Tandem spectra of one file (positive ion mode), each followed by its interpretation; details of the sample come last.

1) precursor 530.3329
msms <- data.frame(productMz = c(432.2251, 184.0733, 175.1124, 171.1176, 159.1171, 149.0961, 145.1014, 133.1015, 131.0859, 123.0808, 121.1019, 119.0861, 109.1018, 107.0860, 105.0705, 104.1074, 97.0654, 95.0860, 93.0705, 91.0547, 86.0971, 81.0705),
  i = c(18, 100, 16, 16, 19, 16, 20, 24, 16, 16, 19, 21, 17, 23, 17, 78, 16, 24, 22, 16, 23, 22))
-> Candidate ion formulas, none certain: C28H52NO4S2+ 0.11. Low-mass fragments fit 171.1176 C13H15+, 159.1171 C12H15+, 145.1014 C11H13+, 133.1015 C10H13+, 131.0859 C10H11+, 123.0808 C8H11O+, 121.1019 C9H13+, 119.0861 C9H11+, 109.1018 C8H13+, 107.0860 C8H11+, 105.0705 C8H9+, 104.1074 C5H14NO+, 97.0654 C6H9O+, 95.0860 C7H11+, 93.0705 C7H9+, 91.0547 C7H7+, 86.0971 C5H12N+, 81.0705 C6H9+. RT 9.8 min.

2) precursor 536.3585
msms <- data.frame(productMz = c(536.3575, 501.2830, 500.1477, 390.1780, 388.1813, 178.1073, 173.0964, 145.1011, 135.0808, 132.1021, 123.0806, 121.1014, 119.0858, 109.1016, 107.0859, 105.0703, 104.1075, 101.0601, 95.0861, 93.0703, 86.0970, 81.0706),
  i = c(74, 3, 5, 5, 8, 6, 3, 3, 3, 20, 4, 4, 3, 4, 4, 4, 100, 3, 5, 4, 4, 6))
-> [M+H]+ of C30H49NO7; probably LDGCC 20:5, CCC=CCC=CCC=CCC=CCC=CCCCC(=O)OCC(O)COC(OCC[N+](C)(C)C)C(=O)[O-] or a near isomer. RT 9.8 min.
Annotated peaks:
- 81.0706 C6H9+
- 86.0970 C5H12N+
- 95.0861 C7H11+
- 104.1075 C5H14NO+
- 105.0703 C8H9+
- 107.0859 C8H11+
- 109.1016 C8H13+
- 121.1014 C9H13+
- 132.1021 C6H14NO2+
- 178.1073 C7H16NO4+
- 536.3575 C30H50NO7+ precursor
Chance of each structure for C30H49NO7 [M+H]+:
- LDGCC 20:5, CCC=CCC=CCC=CCC=CCC=CCCCC(=O)OCC(O)COC(OCC[N+](C)(C)C)C(=O)[O-], p=0.23
- other, p=0.77

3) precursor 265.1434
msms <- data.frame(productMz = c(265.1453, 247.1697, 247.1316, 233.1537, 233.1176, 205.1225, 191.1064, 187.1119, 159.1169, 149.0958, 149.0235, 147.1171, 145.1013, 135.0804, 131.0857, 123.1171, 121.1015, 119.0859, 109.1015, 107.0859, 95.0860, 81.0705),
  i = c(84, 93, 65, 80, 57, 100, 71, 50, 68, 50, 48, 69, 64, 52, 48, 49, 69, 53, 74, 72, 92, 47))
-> C15H21O4+; most likely C15H20O4 as [M+H]+. No structure assigned. A better scan would help confirm this. RT 9.8 min.
Annotated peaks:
- 81.0705 C6H9+ (loss of C9H12O4)
- 95.0860 C7H11+ (loss of C8H10O4)
- 107.0859 C8H11+ (loss of C7H10O4)
- 109.1015 C8H13+ (loss of C7H8O4)
- 119.0859 C9H11+ (loss of C6H10O4)
- 121.1015 C9H13+ (loss of C6H8O4)
- 123.1171 C9H15+ (loss of C6H6O4)
- 131.0857 C10H11+ (loss of C5H10O4)
- 135.0804 C9H11O+ (loss of C6H10O3)
- 145.1013 C11H13+ (loss of C4H8O4)
- 147.1171 C11H15+ (loss of C4H6O4)
- 149.0235 C8H5O3+ (loss of C7H16O)
- 149.0958 C10H13O+ (loss of C5H8O3)
- 159.1169 C12H15+ (loss of C3H6O4)
- 187.1119 C13H15O+ (loss of C2H6O3)
- 191.1064 C12H15O2+ (loss of C3H6O2)
- 205.1225 C13H17O2+ (loss of C2H4O2)
- 233.1176 C14H17O3+ (loss of CH4O)
- 265.1453 C15H21O4+ precursor

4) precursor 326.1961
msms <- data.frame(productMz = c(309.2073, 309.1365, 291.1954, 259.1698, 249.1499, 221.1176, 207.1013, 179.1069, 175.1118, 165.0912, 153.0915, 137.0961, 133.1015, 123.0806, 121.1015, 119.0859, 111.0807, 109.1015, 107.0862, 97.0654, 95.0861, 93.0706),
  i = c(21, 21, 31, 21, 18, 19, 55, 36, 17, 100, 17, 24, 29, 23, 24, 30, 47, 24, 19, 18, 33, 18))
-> Tentative composition C17H28NO5+. RT 9.8 min.
Annotated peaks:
- 93.0706 C7H9+
- 95.0861 C7H11+
- 97.0654 C6H9O+
- 107.0862 C8H11+
- 109.1015 C8H13+
- 111.0807 C7H11O+
- 119.0859 C9H11+
- 121.1015 C9H13+
- 123.0806 C8H11O+
- 133.1015 C10H13+ (loss of C7H15NO5)
- 137.0961 C9H13O+ (loss of C8H15NO4)
- 153.0915 C9H13O2+ (loss of C8H15NO3)
- 165.0912 C10H13O2+ (loss of C7H15NO3)
- 175.1118 C12H15O+ (loss of C5H13NO4)
- 179.1069 C11H15O2+ (loss of C6H13NO3)
- 221.1176 C13H17O3+ (loss of C4H11NO2)
- 249.1499 C15H21O3+ (loss of C2H7NO2)

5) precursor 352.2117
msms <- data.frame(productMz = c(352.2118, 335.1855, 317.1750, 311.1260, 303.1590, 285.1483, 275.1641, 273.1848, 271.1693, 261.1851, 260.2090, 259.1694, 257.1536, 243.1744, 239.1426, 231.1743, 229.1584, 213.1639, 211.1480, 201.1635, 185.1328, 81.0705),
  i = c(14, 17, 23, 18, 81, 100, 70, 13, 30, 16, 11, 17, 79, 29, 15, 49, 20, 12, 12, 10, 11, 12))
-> C19H30NO5+; most likely C19H26O5 as [M+NH4]+. No structure assigned. RT 9.8 min.
Annotated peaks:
- 81.0705 C6H9+
- 185.1328 C14H17+ (loss of C5H13NO5)
- 201.1635 C15H21+ (loss of C4H9NO5)
- 211.1480 C16H19+ (loss of C3H11NO5)
- 213.1639 C16H21+ (loss of C3H9NO5)
- 231.1743 C16H23O+ (loss of C3H7NO4)
- 243.1744 C17H23O+ (loss of C2H7NO4)
- 257.1536 C17H21O2+ (loss of C2H9NO3)
- 259.1694 C17H23O2+ (loss of C2H7NO3)
- 261.1851 C17H25O2+ (loss of C2H5NO3)
- 271.1693 C18H23O2+ (loss of CH7NO3)
- 317.1750 C19H25O4+ (loss of H2O + NH3)
- 335.1855 C19H27O5+ (loss of NH3)
- 352.2118 C19H30NO5+ precursor

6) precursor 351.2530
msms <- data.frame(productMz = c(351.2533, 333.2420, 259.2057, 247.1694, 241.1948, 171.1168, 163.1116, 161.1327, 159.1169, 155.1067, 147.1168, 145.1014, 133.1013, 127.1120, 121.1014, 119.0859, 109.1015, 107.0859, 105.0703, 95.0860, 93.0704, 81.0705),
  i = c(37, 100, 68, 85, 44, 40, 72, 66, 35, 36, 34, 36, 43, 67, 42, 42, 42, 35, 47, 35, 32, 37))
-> C21H35O4+; most likely C21H34O4 as [M+H]+. No structure assigned. RT 9.9 min.
Annotated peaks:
- 81.0705 C6H9+
- 93.0704 C7H9+
- 95.0860 C7H11+
- 105.0703 C8H9+
- 107.0859 C8H11+
- 109.1015 C8H13+
- 119.0859 C9H11+
- 121.1014 C9H13+
- 127.1120 C8H15O+
- 133.1013 C10H13+
- 145.1014 C11H13+
- 147.1168 C11H15+
- 155.1067 C9H15O2+ (loss of C12H20O2)
- 159.1169 C12H15+ (loss of C9H20O4)
- 161.1327 C12H17+ (loss of C9H18O4)
- 163.1116 C11H15O+ (loss of C10H20O3)
- 171.1168 C13H15+ (loss of C8H20O4)
- 247.1694 C16H23O2+ (loss of C5H12O2)
- 259.2057 C18H27O+ (loss of C3H8O3)
- 351.2533 C21H35O4+ precursor

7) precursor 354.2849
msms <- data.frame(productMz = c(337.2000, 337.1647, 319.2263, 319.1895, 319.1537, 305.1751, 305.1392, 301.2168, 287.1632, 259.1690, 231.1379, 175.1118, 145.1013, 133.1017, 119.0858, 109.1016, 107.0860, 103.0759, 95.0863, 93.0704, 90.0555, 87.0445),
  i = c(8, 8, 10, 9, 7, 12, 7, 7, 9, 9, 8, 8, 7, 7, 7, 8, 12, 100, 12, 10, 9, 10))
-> Tentative composition C17H40NO6+. This spectrum alone may not be enough to confirm it. RT 9.9 min.
Annotated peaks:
- 87.0445 C4H7O2+
- 93.0704 C7H9+
- 95.0863 C7H11+
- 103.0759 C5H11O2+
- 107.0860 C8H11+
- 109.1016 C8H13+
- 119.0858 C9H11+
- 133.1017 C10H13+
- 145.1013 C11H13+
- 175.1118 C12H15O+ (loss of C5H25NO5)
Chance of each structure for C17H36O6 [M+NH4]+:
- CCCCOCCOCCOCOCCOCCOCCCC, p=0.26
- CC(C)COCCOCCOCOCCOCCOCC(C)C, p=0.07
- other, p=0.67

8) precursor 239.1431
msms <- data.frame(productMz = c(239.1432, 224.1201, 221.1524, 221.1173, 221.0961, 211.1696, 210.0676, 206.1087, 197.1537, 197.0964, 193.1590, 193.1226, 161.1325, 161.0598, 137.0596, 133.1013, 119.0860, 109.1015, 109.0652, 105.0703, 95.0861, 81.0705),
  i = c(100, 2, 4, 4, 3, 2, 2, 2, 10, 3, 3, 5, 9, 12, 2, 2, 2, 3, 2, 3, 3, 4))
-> Tentative composition C17H19O+. A better scan would help confirm this. RT 9.9 min.

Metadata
Source given for the study: environmental samples
MS platform: Q Exactive
Preparation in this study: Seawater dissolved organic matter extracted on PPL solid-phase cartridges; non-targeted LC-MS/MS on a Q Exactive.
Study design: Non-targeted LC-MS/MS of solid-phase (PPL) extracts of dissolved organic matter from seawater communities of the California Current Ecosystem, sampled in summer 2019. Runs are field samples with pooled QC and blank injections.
Extract: PPL solid-phase extraction
Material: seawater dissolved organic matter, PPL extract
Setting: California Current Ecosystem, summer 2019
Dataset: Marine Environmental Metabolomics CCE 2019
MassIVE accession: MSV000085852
